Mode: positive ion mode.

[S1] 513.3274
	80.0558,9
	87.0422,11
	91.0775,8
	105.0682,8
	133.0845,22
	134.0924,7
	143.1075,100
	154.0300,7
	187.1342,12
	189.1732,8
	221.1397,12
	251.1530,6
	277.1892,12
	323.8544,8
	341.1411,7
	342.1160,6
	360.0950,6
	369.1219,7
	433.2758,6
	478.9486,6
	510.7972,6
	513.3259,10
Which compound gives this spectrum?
Ion formula probably C24H49O11+. This scan alone may not settle the call. Eluted at 4.4 min.

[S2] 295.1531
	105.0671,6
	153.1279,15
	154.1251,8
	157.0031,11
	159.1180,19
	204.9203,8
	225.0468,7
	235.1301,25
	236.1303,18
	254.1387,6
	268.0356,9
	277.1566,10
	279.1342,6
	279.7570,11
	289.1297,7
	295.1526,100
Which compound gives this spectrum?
Ion formula probably C14H24NaO5+. This scan alone may not settle the call. Eluted at 4.6 min.

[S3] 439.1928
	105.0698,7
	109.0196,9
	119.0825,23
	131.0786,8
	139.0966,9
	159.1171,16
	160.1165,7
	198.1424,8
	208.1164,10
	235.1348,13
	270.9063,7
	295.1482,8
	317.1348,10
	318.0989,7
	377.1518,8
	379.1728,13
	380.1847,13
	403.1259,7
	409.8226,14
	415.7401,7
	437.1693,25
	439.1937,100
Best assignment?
Ion formula probably C20H32NaO9+. This scan alone may not settle the call. Eluted at 4.4 min.

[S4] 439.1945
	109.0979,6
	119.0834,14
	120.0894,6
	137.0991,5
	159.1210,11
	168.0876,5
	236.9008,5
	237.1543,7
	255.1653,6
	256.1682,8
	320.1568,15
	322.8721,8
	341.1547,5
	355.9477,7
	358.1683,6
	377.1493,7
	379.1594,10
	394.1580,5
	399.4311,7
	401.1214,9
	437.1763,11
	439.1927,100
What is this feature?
Ion formula probably C20H32NaO9+. This scan alone may not settle the call. Eluted at 4.4 min.

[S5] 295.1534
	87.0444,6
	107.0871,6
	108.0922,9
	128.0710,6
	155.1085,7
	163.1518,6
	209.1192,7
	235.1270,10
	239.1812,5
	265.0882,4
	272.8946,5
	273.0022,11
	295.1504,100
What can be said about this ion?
Ion formula probably C14H24NaO5+. This scan alone may not settle the call. Eluted at 4.6 min.

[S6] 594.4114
	117.1013,15 "C5H13N2O+"
	137.0606,6
	209.1155,13 "C10H15N3O2+•"
	215.1153,8
	222.1837,9 "C14H24NO+"
	229.1234,7
	247.1284,6 "C10H19N2O5+"
	285.1854,7 "C19H25O2+"
	317.2101,21 "C20H29O3+"
	373.2754,16
	398.2644,5 "C20H36N3O5+"
	418.2926,17
	419.2824,7
	472.3424,10 "C29H46NO4+"
	478.3091,6
	500.1496,5
	500.3386,12 "C30H46NO5+ loss of C2H10N2O2"
	501.3444,10 "C30H47NO5+•"
	559.3583,13
	576.3980,100 "C32H54N3O6+ loss of H2O"
	577.3959,24
	578.4040,12
Annotation?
Ion formula probably C32H56N3O7+. Estimated probability 0.60. Eluted at 4.6 min.

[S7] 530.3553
	89.0592,11 "C4H9O2+"
	133.0841,18
	143.1060,100 "C8H15O2+"
	144.1049,9
	145.0772,5
	166.0856,6 "C9H12NO2+"
	166.9590,6
	177.1146,11 "C11H15NO+•"
	184.9833,5
	221.1375,11 "C10H21O5+"
	275.1799,4 "C21H23+"
	277.2141,6 "C18H29O2+"
	287.1558,4
	319.2120,6
	398.9632,5
	409.1212,4
	451.1970,5
	481.7432,4
	499.0428,4
	513.3364,16
	514.3137,10
	530.3594,21
Annotation?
Ion C24H52NO11+, likely [M+NH4]+ of C24H48O11; structure open. Class: Fatty Acyls. This scan alone may not settle the call. Estimated probability 0.91. Eluted at 4.4 min.
Chance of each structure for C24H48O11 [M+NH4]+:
- CCCCCC(=O)OCCOCCOCCOCCOCCOCCOCCOCCOCCO: 39%
- CCC(C)CC(=O)OCCOCCOCCOCCOCCOCCOCCOCCOCCO (in silico): 6%
- something else: 55%

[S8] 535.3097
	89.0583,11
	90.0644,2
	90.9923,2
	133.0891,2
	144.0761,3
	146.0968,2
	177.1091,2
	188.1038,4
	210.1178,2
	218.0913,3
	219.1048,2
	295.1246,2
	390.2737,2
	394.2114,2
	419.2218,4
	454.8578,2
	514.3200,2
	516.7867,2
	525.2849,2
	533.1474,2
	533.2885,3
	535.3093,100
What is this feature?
Ion formula probably C24H48NaO11+. Another ion of the same compound would help confirm this. Eluted at 4.4 min.

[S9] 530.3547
	89.0634,11
	102.0739,6
	123.1148,6
	124.0823,6
	143.1066,100 "C8H15O2+"
	144.1084,21
	155.0930,7
	177.1092,19
	187.1292,6
	212.0904,5 "C10H14NO4+"
	221.1384,6 "C10H21O5+"
	232.1316,5 "C14H18NO2+"
	265.1637,6 "C12H25O6+"
	275.1831,6 "C14H27O5+"
	348.1765,5
	495.3238,6
	513.3266,22 "C24H49O11+ loss of NH3"
	514.3309,8
	515.3309,6
	527.7897,7
	528.2921,6
	530.3522,56 "C24H52NO11+ (precursor)"
Identity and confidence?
[M+NH4]+ of C24H48O11; best candidate, uncertain: CCCCCC(=O)OCCOCCOCCOCCOCCOCCOCCOCCOCCO. Class: Fatty Acyls. This scan alone may not settle the call. Estimated probability 0.67. Eluted at 4.4 min.
Chance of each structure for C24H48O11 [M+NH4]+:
- CCCCCC(=O)OCCOCCOCCOCCOCCOCCOCCOCCOCCO: 67%
- something else: 33%

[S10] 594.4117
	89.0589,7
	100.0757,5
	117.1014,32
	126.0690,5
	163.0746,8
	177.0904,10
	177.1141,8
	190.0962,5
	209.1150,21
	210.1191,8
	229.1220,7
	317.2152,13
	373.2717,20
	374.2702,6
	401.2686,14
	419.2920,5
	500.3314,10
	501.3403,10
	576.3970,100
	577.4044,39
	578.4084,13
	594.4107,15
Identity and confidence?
Fragments with one fitting formula: 117.1014 C5H13N2O+, 89.0589 C4H9O2+. Candidate ion formulas, none certain: C32H56N3O7+, score 0.21. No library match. Eluted at 4.6 min.

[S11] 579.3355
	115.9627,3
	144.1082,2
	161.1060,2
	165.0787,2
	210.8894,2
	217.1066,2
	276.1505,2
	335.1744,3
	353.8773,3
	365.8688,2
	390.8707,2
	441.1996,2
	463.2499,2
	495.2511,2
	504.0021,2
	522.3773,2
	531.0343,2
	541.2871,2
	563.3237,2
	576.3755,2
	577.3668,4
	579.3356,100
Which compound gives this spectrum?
Ion formula probably C26H52NaO12+. Another ion of the same compound would help confirm this. Eluted at 4.4 min.

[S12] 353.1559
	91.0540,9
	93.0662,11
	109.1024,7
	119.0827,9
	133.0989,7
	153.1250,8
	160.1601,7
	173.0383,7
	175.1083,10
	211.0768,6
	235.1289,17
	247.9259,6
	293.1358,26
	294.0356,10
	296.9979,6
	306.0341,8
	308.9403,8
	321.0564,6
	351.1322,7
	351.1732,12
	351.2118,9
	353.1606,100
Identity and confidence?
Neutral losses: C2H4O2 to 293.1358. Fragments with one fitting formula: 91.0540 C7H7+. Commonly read as 91.0540 (benzyl or tropylium), though other structures fit. Formula: undetermined. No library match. Eluted at 4.4 min.

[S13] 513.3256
	126.1293,7
	133.0844,11
	143.0588,8
	143.1071,100 "C8H15O2+"
	157.1178,8
	160.0928,6
	171.0363,7
	174.1020,6
	177.1106,18
	244.1707,9
	250.9390,9
	261.1070,8
	268.9744,7
	275.1831,10 "C14H27O5+"
	319.1293,7
	339.1362,7
	382.2137,9
	390.7869,6
	470.0258,8
	476.8899,8
	511.2378,6
	513.3303,10 "C24H49O11+ (precursor)"
What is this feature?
Ion formula probably C24H49O11+. This scan alone may not settle the call. Estimated probability 0.80. Eluted at 4.4 min.

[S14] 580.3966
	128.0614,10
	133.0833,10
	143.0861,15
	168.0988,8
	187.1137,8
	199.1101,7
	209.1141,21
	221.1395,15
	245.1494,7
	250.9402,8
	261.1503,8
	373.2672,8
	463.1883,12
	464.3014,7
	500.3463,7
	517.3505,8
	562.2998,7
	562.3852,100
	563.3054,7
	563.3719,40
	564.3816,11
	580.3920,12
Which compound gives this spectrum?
Neutral losses: H2O to 562.3852. Fragments with one fitting formula: 143.0861 C11H11+. Formula: undetermined. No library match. Eluted at 4.6 min.

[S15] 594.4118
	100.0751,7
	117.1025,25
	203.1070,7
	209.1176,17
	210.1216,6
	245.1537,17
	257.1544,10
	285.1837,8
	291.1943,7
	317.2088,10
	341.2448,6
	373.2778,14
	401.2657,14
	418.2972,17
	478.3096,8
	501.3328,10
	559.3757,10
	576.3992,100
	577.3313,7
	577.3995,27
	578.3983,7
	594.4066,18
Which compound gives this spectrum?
Neutral losses: H2O to 576.3992, H2O + NH3 to 559.3757. Fragments with one fitting formula: 117.1025 C5H13N2O+. Candidate ion formulas, none certain: C33H52N7O3+, score 0.08. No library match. Eluted at 4.6 min.

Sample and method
Species: Homo sapiens
Acquired on: maXis impact HD
Study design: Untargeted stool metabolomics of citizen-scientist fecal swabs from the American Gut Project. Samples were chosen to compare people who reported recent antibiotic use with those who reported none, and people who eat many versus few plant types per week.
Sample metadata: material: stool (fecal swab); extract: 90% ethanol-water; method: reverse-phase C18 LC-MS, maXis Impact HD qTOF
Data set: American Gut Phase 1 - Metabolomics
Tags: human, stool, fecal, metabolome
Accession: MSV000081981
